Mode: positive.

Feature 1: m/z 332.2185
(60.0448 m/z, 47) [C2H6NO+]
(70.0654 m/z, 268) [C4H8N+]
(72.0811 m/z, 145) [C4H10N+]
(84.0808 m/z, 119) [C5H10N+]
(86.0966 m/z, 631) [C5H12N+]
(87.0554 m/z, 126) [C3H7N2O+]
(110.0711 m/z, 139) [C5H8N3+]
(120.0808 m/z, 45) [C8H10N+]
(128.1067 m/z, 30)
(129.1023 m/z, 36)
(132.1022 m/z, 78) [C6H14NO2+]
(173.1285 m/z, 999) [C8H17N2O2+]
(201.1241 m/z, 180) [C9H17N2O3+]
(219.1334 m/z, 38)
Which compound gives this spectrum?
Likely formula C15H29N3O5 ([M+H]+, ion C15H30N3O5+). Likely class: Carboxylic acids and derivatives. Confidence 0.98. It comes off at 2.7 min.
Possible structures for C15H29N3O5 [M+H]+ (probability): Ser-Ile-Ile, CCC(C)C(NC(=O)C(NC(=O)C(N)CO)C(C)CC)C(=O)O (6%) | Ser-Leu-Leu, CC(C)CC(NC(=O)C(CC(C)C)NC(=O)C(N)CO)C(=O)O (5%) | Ser-Leu-Ile, CCC(C)C(NC(=O)C(CC(C)C)NC(=O)C(N)CO)C(=O)O (4%) | something else (85%)

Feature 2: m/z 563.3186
(56.0499 m/z, 57) [C3H6N+]
(70.0655 m/z, 999) [C4H8N+]
(72.0810 m/z, 353) [C4H10N+]
(74.0604 m/z, 51) [C3H8NO+]
(84.0446 m/z, 197) [C4H6NO+]
(84.0811 m/z, 271) [C5H10N+]
(86.0965 m/z, 562) [C5H12N+]
(91.9299 m/z, 58)
(101.0709 m/z, 50) [C4H9N2O+]
(102.0550 m/z, 63) [C4H8NO2+]
(110.0709 m/z, 228) [C5H8N3+]
(120.0807 m/z, 173) [C8H10N+]
(129.1022 m/z, 424) [C6H13N2O+]
(130.0872 m/z, 42) [C6H12NO2+]
(136.0759 m/z, 63) [C8H10NO+]
(215.1404 m/z, 42) [C13H20NaO+]
(333.1891 m/z, 66)
(563.3161 m/z, 920) [C25H44N6NaO7+ precursor]
Best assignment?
Ion formula probably C25H44N6NaO7+. Another ion of the same compound would help confirm this. Confidence 0.62. It comes off at 2.8 min.

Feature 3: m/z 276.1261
(76.0217 m/z, 111) [C2H6NS+]
(86.0059 m/z, 195) [C3H4NS+]
(86.9901 m/z, 121) [C3H3OS+]
(93.0698 m/z, 180) [C7H9+]
(97.0107 m/z, 262) [C5H5S+]
(109.1012 m/z, 218) [C8H13+]
(132.0114 m/z, 379) [C4H6NO2S+]
(135.0802 m/z, 115) [C9H11O+]
(137.0962 m/z, 115) [C9H13O+]
(154.1226 m/z, 364) [C9H16NO+]
(172.1330 m/z, 182) [C9H18NO2+]
(195.0837 m/z, 154) [C11H15OS+ loss of CH7NO3]
(212.1103 m/z, 490) [C11H18NOS+ loss of CH2O2 + H2O]
(213.0945 m/z, 86) [C11H17O2S+ loss of CH5NO2]
(230.1208 m/z, 315) [C11H20NO2S+ loss of CH2O2]
(258.1158 m/z, 280) [C12H20NO3S+ loss of H2O]
(259.0994 m/z, 154) [C12H19O4S+ loss of NH3]
(276.1263 m/z, 999) [C12H22NO4S+ precursor]
What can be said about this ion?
Tentatively 2-(7-carboxyheptyl)-1,3-thiazolidine-4-carboxylic acid, O=C(O)CCCCCCCC1NC(C(=O)O)CS1 (C12H21NO4S, [M+H]+). Likely class: Carboxylic acids and derivatives. Confidence 0.68. It comes off at 2.7 min.
Possible structures for C12H21NO4S [M+H]+ (probability): 2-(7-carboxyheptyl)-1,3-thiazolidine-4-carboxylic acid, O=C(O)CCCCCCCC1NC(C(=O)O)CS1 (68%) | something else (32%)

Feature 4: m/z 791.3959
(70.0655 m/z, 999) [C4H8N+]
(72.0811 m/z, 147) [C4H10N+]
(84.0810 m/z, 74) [C5H10N+]
(86.0965 m/z, 281) [C5H12N+]
(102.0548 m/z, 90) [C4H8NO2+]
(110.0709 m/z, 73) [C5H8N3+]
(127.1373 m/z, 70)
(129.1019 m/z, 94) [C6H13N2O+]
(136.0761 m/z, 320) [C8H10NO+]
(155.9513 m/z, 68)
(183.1495 m/z, 659) [C10H19N2O+]
(186.1241 m/z, 154) [C8H16N3O2+]
(211.1437 m/z, 385) [C11H19N2O2+]
(244.9930 m/z, 68) [C8H5O9+]
(265.1188 m/z, 82)
(293.1130 m/z, 274) [C14H17N2O5+]
(519.9377 m/z, 79)
(715.0106 m/z, 71)
What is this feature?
Likely formula C36H54N8O12 ([M+H]+, ion C36H55N8O12+). Likely class: Polypeptides. Confidence 0.78. It comes off at 2.7 min.

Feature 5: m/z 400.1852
(70.0655 m/z, 999) [C4H8N+]
(72.0812 m/z, 356) [C4H10N+]
(74.0602 m/z, 60) [C3H8NO+]
(84.0447 m/z, 217) [C4H6NO+]
(84.0810 m/z, 375) [C5H10N+]
(86.0965 m/z, 884) [C5H12N+]
(91.9294 m/z, 46)
(102.0550 m/z, 54) [C4H8NO2+]
(110.0711 m/z, 215) [C5H8N3+]
(116.0707 m/z, 142) [C5H10NO2+]
(120.0810 m/z, 247) [C8H10N+]
(129.1023 m/z, 320) [C6H13N2O+]
(136.0755 m/z, 155) [C8H10NO+]
(157.1337 m/z, 50) [C8H17N2O+]
(171.1132 m/z, 55) [C8H15N2O2+]
(185.1282 m/z, 43) [C9H17N2O2+]
(309.1287 m/z, 129) [C12H20N3NaO5+•]
(400.1854 m/z, 629) [C19H27N3NaO5+ precursor]
What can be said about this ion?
Ion formula probably C19H27N3NaO5+. A better scan would help confirm this. Confidence 0.69. It comes off at 2.6 min.

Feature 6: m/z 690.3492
(70.0654 m/z, 999) [C4H8N+]
(71.0687 m/z, 54)
(72.0812 m/z, 100) [C4H10N+]
(84.0446 m/z, 116) [C4H6NO+]
(84.0810 m/z, 242) [C5H10N+]
(86.0967 m/z, 501) [C5H12N+]
(101.0710 m/z, 90) [C4H9N2O+]
(102.0552 m/z, 83) [C4H8NO2+]
(110.0711 m/z, 113) [C5H8N3+]
(115.0032 m/z, 55) [C4H3O4+]
(120.0804 m/z, 394) [C8H10N+]
(129.0663 m/z, 59) [C5H9N2O2+]
(129.1024 m/z, 242) [C6H13N2O+]
(173.0918 m/z, 127) [C7H13N2O3+]
(197.1281 m/z, 98) [C10H17N2O2+]
(214.1548 m/z, 88) [C10H20N3O2+]
(277.1194 m/z, 73)
(396.9509 m/z, 55)
Which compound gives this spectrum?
Likely formula C29H51N7O10S ([M+H]+, ion C29H52N7O10S+). A better scan would help confirm this. Confidence 0.80. It comes off at 2.7 min.

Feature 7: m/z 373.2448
(70.0654 m/z, 246) [C4H8N+]
(72.0810 m/z, 260) [C4H10N+]
(83.0605 m/z, 147) [C4H7N2+]
(84.0446 m/z, 164) [C4H6NO+]
(84.0810 m/z, 174) [C5H10N+]
(86.0965 m/z, 999) [C5H12N+]
(110.0712 m/z, 80) [C5H8N3+]
(120.0807 m/z, 85) [C8H10N+]
(129.0660 m/z, 67) [C5H9N2O2+]
(129.1022 m/z, 185) [C6H13N2O+]
(132.1020 m/z, 427) [C6H14NO2+]
(141.0661 m/z, 68) [C6H9N2O2+]
(196.1444 m/z, 387) [C10H18N3O+]
(197.1288 m/z, 328) [C10H17N2O2+]
(214.1552 m/z, 151) [C10H20N3O2+]
(224.1398 m/z, 143) [C11H18N3O2+]
(242.1504 m/z, 71) [C11H20N3O3+]
(355.2347 m/z, 154) [C17H31N4O4+ loss of H2O]
What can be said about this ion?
Tentatively Gln-Leu-Ile, CCC(C)C(NC(=O)C(CC(C)C)NC(=O)C(N)CCC(N)=O)C(=O)O or a related isomer (C17H32N4O5, [M+H]+). Confidence 0.52. It comes off at 2.6 min.
Possible structures for C17H32N4O5 [M+H]+ (probability): Gln-Ile-Leu, CCC(C)C(NC(=O)C(N)CCC(N)=O)C(=O)NC(CC(C)C)C(=O)O (8%) | Gln-Leu-Ile, CCC(C)C(NC(=O)C(CC(C)C)NC(=O)C(N)CCC(N)=O)C(=O)O (5%) | Gln-Leu-Leu, CC(C)CC(NC(=O)C(CC(C)C)NC(=O)C(N)CCC(N)=O)C(=O)O (5%) | something else (82%)

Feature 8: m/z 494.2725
(60.0448 m/z, 51) [C2H6NO+]
(70.0655 m/z, 999) [C4H8N+]
(72.0811 m/z, 375) [C4H10N+]
(84.0445 m/z, 285) [C4H6NO+]
(84.0809 m/z, 389) [C5H10N+]
(86.0965 m/z, 670) [C5H12N+]
(102.0551 m/z, 128) [C4H8NO2+]
(110.0713 m/z, 620) [C5H8N3+]
(120.0809 m/z, 212) [C8H10N+]
(129.1021 m/z, 355) [C6H13N2O+]
(136.0759 m/z, 194) [C8H10NO+]
(141.1022 m/z, 125) [C7H13N2O+]
(143.1178 m/z, 53) [C7H15N2O+]
(169.0972 m/z, 219) [C8H13N2O2+]
(173.1283 m/z, 127) [C8H17N2O2+]
(227.1143 m/z, 251) [C9H15N4O3+]
(265.0864 m/z, 62) [C17H13O3+]
(494.2761 m/z, 160) [C22H36N7O6+ precursor]
What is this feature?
Likely formula C22H35N7O6 ([M+H]+, ion C22H36N7O6+). Likely class: Polypeptides. A better scan would help confirm this. Confidence 0.89. It comes off at 2.7 min.

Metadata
Species: Mus musculus
Mass spectrometer: Q Exactive
Material: stomach
Extract: methanol-water (1:1)
Method: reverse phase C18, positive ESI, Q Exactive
Data set: ABX 3D Mouse Plates 1-16
Keywords: 3DMouse
